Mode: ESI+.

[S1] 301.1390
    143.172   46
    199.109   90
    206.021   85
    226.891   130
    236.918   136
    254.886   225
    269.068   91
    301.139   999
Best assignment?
Ion formula probably C16H22NaO4+. Observed at 0.4 min.

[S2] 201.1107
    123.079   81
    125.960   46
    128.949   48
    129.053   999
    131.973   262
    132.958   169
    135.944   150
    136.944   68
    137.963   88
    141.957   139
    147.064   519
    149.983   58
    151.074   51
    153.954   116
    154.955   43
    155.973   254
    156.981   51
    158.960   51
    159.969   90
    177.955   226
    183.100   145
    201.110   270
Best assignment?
Ion C10H17O4+, likely [M+H]+ of C10H16O4; structure open. Observed at 0.4 min.
Peaks:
201.110 = C10H17O4+ (precursor)
183.100 = C10H15O3+ (loss of H2O)
151.074 = C9H11O2+ (loss of CH6O2)
147.064 = C6H11O4+ (loss of C4H6)
129.053 = C6H9O3+ (loss of C4H8O)
123.079 = C8H11O+ (loss of C2H6O3)

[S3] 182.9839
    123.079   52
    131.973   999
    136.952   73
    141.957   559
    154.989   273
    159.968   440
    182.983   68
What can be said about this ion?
Reads as inorganic or metal-containing ion. Observed at 0.4 min.

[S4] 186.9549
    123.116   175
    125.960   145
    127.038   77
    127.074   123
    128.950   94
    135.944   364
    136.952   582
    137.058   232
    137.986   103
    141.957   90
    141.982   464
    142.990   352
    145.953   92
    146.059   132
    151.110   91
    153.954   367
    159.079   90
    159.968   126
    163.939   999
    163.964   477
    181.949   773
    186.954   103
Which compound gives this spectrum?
Reads as inorganic or metal-containing ion. Observed at 0.4 min.

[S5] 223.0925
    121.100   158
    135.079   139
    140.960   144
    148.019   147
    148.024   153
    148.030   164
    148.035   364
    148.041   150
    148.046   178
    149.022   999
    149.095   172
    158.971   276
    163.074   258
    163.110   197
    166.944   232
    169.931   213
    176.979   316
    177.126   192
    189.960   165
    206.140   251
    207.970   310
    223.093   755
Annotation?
Composition C10H16NaO4+; not identified further. Another ion of the same compound would help confirm this. Observed at 0.4 min.

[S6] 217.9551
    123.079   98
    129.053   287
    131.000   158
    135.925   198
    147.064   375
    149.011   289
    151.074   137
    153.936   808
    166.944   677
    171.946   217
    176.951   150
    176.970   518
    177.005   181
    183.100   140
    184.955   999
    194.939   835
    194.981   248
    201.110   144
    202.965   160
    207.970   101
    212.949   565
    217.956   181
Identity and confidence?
Reads as inorganic or metal-containing ion. Observed at 0.4 min.

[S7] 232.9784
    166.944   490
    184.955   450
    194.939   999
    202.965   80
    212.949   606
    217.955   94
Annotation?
Reads as inorganic or metal-containing ion. Observed at 0.4 min.

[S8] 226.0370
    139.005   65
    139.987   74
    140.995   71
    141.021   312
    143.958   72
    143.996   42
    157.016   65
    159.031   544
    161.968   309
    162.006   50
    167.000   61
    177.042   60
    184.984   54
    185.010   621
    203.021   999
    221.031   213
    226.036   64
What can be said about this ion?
Reads as calcium adduct ion (CaC8H12NO4+). Observed at 0.4 min.

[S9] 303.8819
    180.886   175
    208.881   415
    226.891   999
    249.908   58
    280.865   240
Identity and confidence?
Reads as inorganic or metal-containing ion. Observed at 0.4 min.

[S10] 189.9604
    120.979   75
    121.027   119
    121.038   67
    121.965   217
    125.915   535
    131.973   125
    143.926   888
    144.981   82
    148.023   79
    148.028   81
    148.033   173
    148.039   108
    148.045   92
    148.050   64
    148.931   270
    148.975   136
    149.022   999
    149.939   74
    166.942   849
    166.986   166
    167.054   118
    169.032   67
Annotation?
Reads as inorganic or metal-containing ion. Observed at 0.4 min.

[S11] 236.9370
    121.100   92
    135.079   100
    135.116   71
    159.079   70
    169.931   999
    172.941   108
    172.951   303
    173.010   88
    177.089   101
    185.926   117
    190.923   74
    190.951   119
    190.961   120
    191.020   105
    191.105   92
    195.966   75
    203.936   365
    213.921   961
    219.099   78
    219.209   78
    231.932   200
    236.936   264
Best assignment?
Reads as inorganic or metal-containing ion. Observed at 0.5 min.

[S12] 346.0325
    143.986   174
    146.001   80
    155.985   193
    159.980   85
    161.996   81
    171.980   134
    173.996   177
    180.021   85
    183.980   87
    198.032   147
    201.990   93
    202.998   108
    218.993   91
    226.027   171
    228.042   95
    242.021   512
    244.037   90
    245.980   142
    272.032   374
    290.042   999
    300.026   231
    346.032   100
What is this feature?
Reads as iron adduct ion (FeC12H18O8+). Observed at 0.5 min.

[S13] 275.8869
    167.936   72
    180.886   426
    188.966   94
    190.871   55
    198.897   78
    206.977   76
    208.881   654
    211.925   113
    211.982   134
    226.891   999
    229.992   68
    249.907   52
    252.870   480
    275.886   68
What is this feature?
Reads as inorganic or metal-containing ion. Observed at 0.5 min.

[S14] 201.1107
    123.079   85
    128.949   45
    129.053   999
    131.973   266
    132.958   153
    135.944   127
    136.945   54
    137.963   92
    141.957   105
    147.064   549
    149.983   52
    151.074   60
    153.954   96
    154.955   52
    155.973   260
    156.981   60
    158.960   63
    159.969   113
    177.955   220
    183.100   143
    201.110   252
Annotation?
Ion C10H17O4+, likely [M+H]+ of C10H16O4; structure open. Observed at 0.5 min.
Peaks:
201.110 = C10H17O4+ (precursor)
183.100 = C10H15O3+ (loss of H2O)
151.074 = C9H11O2+ (loss of CH6O2)
147.064 = C6H11O4+ (loss of C4H6)
129.053 = C6H9O3+ (loss of C4H8O)
123.079 = C8H11O+ (loss of C2H6O3)

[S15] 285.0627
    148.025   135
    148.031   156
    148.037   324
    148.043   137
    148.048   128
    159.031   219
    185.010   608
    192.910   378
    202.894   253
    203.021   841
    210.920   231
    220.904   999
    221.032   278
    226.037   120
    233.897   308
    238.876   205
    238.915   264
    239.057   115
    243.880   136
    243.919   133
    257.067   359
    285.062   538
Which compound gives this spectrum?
Mass differences fit CO to 257.067, CH2O2 to 239.057. Observed at 0.5 min.

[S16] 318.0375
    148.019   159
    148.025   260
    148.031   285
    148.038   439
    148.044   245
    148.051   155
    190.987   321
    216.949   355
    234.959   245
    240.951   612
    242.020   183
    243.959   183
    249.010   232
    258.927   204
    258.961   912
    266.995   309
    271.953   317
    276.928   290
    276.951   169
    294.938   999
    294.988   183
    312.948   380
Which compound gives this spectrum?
Reads as iron adduct ion (FeC11H18O7+). This scan alone may not settle the call. Observed at 0.5 min.

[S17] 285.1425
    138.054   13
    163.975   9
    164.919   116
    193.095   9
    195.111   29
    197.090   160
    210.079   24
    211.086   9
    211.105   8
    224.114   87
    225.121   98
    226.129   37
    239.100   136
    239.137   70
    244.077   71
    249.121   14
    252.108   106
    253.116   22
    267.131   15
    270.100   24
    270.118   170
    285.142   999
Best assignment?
[M+H]+ of C13H20N2O5, probably Palythene, CC=CNC1=C(OC)C(=NCC(=O)O)CC(O)(CO)C1. Observed at 0.7 min.
Possible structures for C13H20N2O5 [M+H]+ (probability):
Palythene, CC=CNC1=C(OC)C(=NCC(=O)O)CC(O)(CO)C1 0.74
something else 0.26
Peaks:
285.142 = C13H21N2O5+ (precursor)
270.118 = C12H18N2O5+•
267.131 = C13H19N2O4+ (loss of H2O)
253.116 = C12H17N2O4+ (loss of CH4O)
252.108 = C12H16N2O4+•
249.121 = C13H17N2O3+ (loss of 2 H2O)
239.137 = C12H19N2O3+ (loss of CH2O2)
239.100 = C11H15N2O4+ (loss of C2H6O)
226.129 = C11H18N2O3+•
225.121 = C11H17N2O3+ (*N=C1CC(O)(CO)CC(NC=CC)=C1OC)
224.114 = C11H16N2O3+•
211.105 = C10H15N2O3+ (loss of C3H6O2)
197.090 = C9H13N2O3+ (loss of C4H8O2)
195.111 = C10H15N2O2+ (loss of C3H6O3)
193.095 = C10H13N2O2+ (loss of C3H8O3)
138.054 = C7H8NO2+ (loss of C6H13NO3)

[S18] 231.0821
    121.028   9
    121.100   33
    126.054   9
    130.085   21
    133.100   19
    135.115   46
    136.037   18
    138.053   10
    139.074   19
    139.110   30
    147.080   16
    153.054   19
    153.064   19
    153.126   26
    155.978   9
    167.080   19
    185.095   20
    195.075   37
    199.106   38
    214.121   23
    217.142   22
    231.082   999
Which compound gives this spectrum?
Ion formula probably C8H16NaO6+. This spectrum alone may not be enough to confirm it. Observed at 0.7 min.

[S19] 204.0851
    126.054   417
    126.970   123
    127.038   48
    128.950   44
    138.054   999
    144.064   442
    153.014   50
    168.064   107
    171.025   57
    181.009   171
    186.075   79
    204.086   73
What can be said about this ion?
Likely N-acetylglucosamine, CC(=O)NC1C(O)OC(CO)C(O)C1O or a close isomer (C8H15NO6, [M+H-H2O]+). Observed at 0.8 min.
Possible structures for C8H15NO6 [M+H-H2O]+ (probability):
N-acetylglucosamine, CC(=O)NC1C(O)OC(CO)C(O)C1O 0.44
N-Acetyl-D-Mannosamine, CC(=O)NC(C=O)C(O)C(O)C(O)CO 0.05
something else 0.51
Peaks:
204.086 = C8H14NO5+ (precursor)
186.075 = C8H12NO4+ (loss of H2O)
168.064 = C8H10NO3+ (loss of 2 H2O)
144.064 = C6H10NO3+ (loss of C2H4O2)
138.054 = C7H8NO2+ (loss of CH6O3)
127.038 = C6H7O3+ (loss of C2H7NO2)
126.054 = C6H8NO2+ (loss of C2H6O3)

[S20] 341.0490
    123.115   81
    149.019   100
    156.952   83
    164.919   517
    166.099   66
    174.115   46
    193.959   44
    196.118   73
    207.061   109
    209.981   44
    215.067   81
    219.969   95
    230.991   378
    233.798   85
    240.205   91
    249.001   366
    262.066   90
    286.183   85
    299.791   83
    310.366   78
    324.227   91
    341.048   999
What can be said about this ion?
Ion formula probably C9H18NaO10S+. Observed at 0.8 min.

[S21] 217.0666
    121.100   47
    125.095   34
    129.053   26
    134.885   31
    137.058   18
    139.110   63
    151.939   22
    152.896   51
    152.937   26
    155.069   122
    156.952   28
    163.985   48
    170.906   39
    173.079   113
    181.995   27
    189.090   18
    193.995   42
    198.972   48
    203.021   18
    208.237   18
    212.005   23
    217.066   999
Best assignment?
Ion formula probably C7H14NaO6+. This spectrum alone may not be enough to confirm it. Observed at 0.8 min.

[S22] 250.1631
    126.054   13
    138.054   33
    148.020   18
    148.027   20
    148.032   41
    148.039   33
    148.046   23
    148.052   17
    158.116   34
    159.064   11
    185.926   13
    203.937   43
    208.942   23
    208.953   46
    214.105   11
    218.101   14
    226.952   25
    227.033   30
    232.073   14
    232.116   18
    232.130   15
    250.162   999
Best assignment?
Small ions: 158.116 C8H16NO2+. Observed at 0.8 min.

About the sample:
Acquired on: Orbitrap Fusion
Study design: Interlaboratory comparison of LC-MS profiling of marine dissolved organic matter and algal extracts. Samples include algal extract alone, a marine DOM matrix, and mixtures of algal extract with the matrix at different proportions.
Preparation in this study: Positive mode LC-MS/MS on an Orbitrap Fusion; MS2 acquisition.
Method: positive mode, MS2, Orbitrap Fusion
Title: DOM Interlab-LCMS 2021 - lab20
Repository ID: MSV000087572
